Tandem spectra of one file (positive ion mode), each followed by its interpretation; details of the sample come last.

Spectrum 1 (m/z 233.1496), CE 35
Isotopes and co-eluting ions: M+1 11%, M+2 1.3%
strong (>30%): 74.060 [C3H8NO+]
medium (5-30%): 56.050 [C3H6N+] 57.034 [C3H5O+] 59.050 [C3H7O+] 84.045 [C4H6NO+] 86.097 [C5H12N+] 132.102 [C6H14NO2+] 141.066 187.145 [C9H19N2O2+ (loss of CH2O2)]
weak (<5%): 72.045 169.061 215.139 233.150 [precursor]
Result: C10H21N2O4+; most likely C10H20N2O4 as [M+H]+. No structure assigned. Class: Carboxylic acids and derivatives. Estimated probability 0.98. Retention 301 s.
Chance of each structure for C10H20N2O4 [M+H]+: Threonylleucine, CC(C)CC(NC(=O)C(N)C(C)O)C(=O)O (30%); Thr-Ile, CCC(C)C(NC(=O)C(N)C(C)O)C(=O)O (10%); none of these (60%)

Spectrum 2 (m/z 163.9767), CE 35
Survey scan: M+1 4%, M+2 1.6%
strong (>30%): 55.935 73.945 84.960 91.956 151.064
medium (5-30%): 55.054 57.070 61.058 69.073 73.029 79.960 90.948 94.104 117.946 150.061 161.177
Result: Reads as inorganic or metal-containing ion. Estimated probability 0.80. Retention 301 s.

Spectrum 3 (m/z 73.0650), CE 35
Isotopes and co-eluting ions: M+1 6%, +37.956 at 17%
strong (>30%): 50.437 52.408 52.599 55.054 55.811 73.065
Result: The ion is C4H9O+. This scan alone may not settle the call. Retention 302 s.

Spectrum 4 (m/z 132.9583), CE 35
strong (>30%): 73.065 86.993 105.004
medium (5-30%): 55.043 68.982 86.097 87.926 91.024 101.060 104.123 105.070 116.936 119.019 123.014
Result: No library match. No confident formula. The spectrum may be mixed. Retention 303 s.

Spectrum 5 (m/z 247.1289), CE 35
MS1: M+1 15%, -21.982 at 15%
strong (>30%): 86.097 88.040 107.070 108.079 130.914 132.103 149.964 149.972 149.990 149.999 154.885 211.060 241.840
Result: The ion is C10H19N2O5+. This scan alone may not settle the call. Some main peaks are unassigned, so the spectrum may be mixed. Retention 304 s.

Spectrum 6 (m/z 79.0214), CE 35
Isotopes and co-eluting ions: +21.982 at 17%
strong (>30%): 63.998 79.022 [precursor]
medium (5-30%): 61.011 [C2H5S+ (loss of H2O)] 69.342 73.780
Result: C2H6OS, seen as [M+H]+; assigned to Dimethyl sulfoxide, C[S+](C)[O-]. Estimated probability 0.90. Retention 305 s.
Chance of each structure for C2H6OS [M+H]+: Dimethyl sulfoxide, C[S+](C)[O-] (90%); none of these (10%)

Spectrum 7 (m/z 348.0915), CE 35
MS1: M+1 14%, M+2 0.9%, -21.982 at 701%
strong (>30%): 174.039 [C5H5N5NaO+] 348.092 [precursor]
Result: Tentative composition C12H15N5NaO6+. This ion alone may not settle the call. Estimated probability 0.85. Retention 308 s.

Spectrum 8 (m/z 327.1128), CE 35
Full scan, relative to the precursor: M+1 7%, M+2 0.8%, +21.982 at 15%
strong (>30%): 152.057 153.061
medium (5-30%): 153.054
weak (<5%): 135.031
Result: Tentative composition C12H16N5O6+. The selected precursor is its M+1 isotope peak. Estimated probability 0.85. Retention 308 s.

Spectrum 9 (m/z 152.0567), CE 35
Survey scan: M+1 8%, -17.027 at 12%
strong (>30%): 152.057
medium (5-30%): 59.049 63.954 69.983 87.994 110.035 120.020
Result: The ion is C5H6N5O+. Retention 308 s.

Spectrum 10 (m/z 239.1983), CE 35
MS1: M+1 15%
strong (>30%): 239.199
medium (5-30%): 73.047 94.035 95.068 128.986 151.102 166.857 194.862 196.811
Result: Tentative composition C13H28NaO2+. This ion alone may not settle the call. Retention 309 s.

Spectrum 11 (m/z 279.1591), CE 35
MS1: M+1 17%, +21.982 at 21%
strong (>30%): 149.024 [C8H5O3+]
medium (5-30%): 57.070 [C4H9+] 219.058
weak (<5%): 121.029 [C7H5O2+]
Result: Likely Dibutyl phthalate, CCCCOC(=O)c1ccccc1C(=O)OCCCC or a close isomer (C16H22O4, [M+H]+). Estimated probability 0.82. Retention 310 s.
Chance of each structure for C16H22O4 [M+H]+: Dibutyl phthalate, CCCCOC(=O)c1ccccc1C(=O)OCCCC (82%); Diisobutyl phthalate, CC(C)COC(=O)c1ccccc1C(=O)OCC(C)C (6%); none of these (12%)

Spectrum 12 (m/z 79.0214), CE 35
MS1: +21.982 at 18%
strong (>30%): 63.998 79.022 [precursor]
medium (5-30%): 58.873 61.011 [C2H5S+ (loss of H2O)] 62.019 66.089 69.674 71.365 73.171
Result: C2H6OS, seen as [M+H]+; assigned to Dimethyl sulfoxide, C[S+](C)[O-]. Estimated probability 0.90. Retention 310 s.
Chance of each structure for C2H6OS [M+H]+: Dimethyl sulfoxide, C[S+](C)[O-] (90%); none of these (10%)

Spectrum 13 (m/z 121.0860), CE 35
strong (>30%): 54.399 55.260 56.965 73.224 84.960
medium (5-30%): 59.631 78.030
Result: Tentative composition C5H13O3+. Some main peaks are unassigned, so the spectrum may be mixed. The spectrum may be mixed. Retention 310 s.

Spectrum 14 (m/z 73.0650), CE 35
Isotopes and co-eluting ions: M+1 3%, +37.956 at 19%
strong (>30%): 54.075 55.054 [C4H7+ (loss of H2O)] 56.132 73.065 [precursor]
Result: The ion is C4H9O+. Estimated probability 0.99. Retention 311 s.
Chance of each structure for C4H8O [M+H]+: 2-methylpropanal, CC(C)C=O (14%); Butanone, CCC(C)=O (7%); none of these (79%)

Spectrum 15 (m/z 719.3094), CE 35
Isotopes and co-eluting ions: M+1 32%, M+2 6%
strong (>30%): 128.071 [C6H10NO2+] 138.055 [C7H8NO2+] 173.093 [C7H13N2O3+] 262.141 [C10H20N3O5+] 302.136 [C12H20N3O6+] 391.183 719.312 [precursor]
medium (5-30%): 82.066 [C5H8N+] 116.071 [C5H10NO2+] 126.055 [C6H8NO2+] 144.066 [C6H10NO3+] 168.066 [C8H10NO3+] 186.076 [C8H12NO4+] 199.108 [C9H15N2O3+] 239.104 [C11H15N2O4+] 244.130 [C10H18N3O4+] 284.125 [C12H18N3O5+] 292.755 301.141 [C13H21N2O6+] 329.135 373.173 445.194 534.242 617.190
weak (<5%): 57.059 71.063 104.131 328.152 [C14H22N3O6+] 335.908 341.798 374.818 680.012
Result: C29H47N6O15+; most likely C29H46N6O15 as [M+H]+. No structure assigned. Estimated probability 0.83. Retention 312 s.
Chance of each structure: CC(=O)NC1C(O)OC(CO)C(O)C1OC(C)C(=O)NC(C)C(=O)NC(CCC(=O)NC(CCCC(N)C(=O)O)C(=O)NC(C)C(=O)O)C(=O)O as [M+H-H2O]+ (6%); CC(=O)NC1C2OCC(O2)C(O)C1OC(C)C(=O)NC(C)C(=O)NC(CCC(=O)NC(CCCC(N)C(=O)O)C(=O)NC(C)C(=O)O)C(=O)O as [M+H]+ (in silico) (6%); CC(=O)NC1C2OCC(O2)C(O)C1OC(C)C(=O)NC(C)C(=O)NC(CCC(=O)O)C(=O)NC(CCCC(N)C(=O)O)C(=O)NC(C)C(=O)O as [M+H]+ (3%); none of these (85%)

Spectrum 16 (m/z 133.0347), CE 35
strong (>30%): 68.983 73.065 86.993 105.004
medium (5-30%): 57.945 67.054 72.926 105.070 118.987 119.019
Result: Reads as magnesium adduct ion (MgC3H9O4+). Estimated probability 0.97. The spectrum may be mixed. Retention 312 s.

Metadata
Source: Vibrio cholerae
Mass spectrometer: Thermo Fusion Orbitrap
Sample: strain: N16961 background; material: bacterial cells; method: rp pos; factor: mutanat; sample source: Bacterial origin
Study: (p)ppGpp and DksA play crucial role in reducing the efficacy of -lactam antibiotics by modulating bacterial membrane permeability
